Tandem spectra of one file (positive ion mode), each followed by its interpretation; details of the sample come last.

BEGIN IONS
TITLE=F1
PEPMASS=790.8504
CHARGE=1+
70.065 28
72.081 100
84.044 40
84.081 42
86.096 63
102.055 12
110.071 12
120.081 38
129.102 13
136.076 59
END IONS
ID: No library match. No formula scored well. tR 267 s.

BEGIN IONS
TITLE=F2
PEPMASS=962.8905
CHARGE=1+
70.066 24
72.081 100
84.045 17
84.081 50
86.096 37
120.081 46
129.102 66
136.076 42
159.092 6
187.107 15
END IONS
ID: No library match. No formula scored well. tR 268 s.

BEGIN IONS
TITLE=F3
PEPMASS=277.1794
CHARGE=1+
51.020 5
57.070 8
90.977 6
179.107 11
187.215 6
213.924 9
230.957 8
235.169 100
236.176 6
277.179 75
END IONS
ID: Likely formula C17H24O3 ([M+H]+, ion C17H25O3+). tR 304 s.
Possible structures for C17H24O3 [M+H]+ (probability): 0.21 (2,6-ditert-butyl-4-formylphenyl) acetate, CC(=O)Oc1c(C(C)(C)C)cc(C=O)cc1C(C)(C)C | 0.05 (2,4-ditert-butyl-6-formylphenyl) acetate, CC(=O)Oc1c(C=O)cc(C(C)(C)C)cc1C(C)(C)C | 0.03 (3,6-ditert-butyl-2-formylphenyl) acetate, CC(=O)Oc1c(C(C)(C)C)ccc(C(C)(C)C)c1C=O | 0.03 CC(=O)OC=C1C=C(C(C)(C)C)C(=O)C(C(C)(C)C)=C1 | 0.68 not listed
Assigned peaks: 277.179: C17H25O3+ precursor | 235.169: C15H23O2+ (C2H2O lost) | 179.107: C11H15O2+ (C6H10O lost) | 57.070: C4H9+

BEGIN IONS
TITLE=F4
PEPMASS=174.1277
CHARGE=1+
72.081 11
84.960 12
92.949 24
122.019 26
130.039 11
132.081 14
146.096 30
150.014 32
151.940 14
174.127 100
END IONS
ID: Tentative composition C12H16N+. tR 381 s.

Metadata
Sample: blank injection
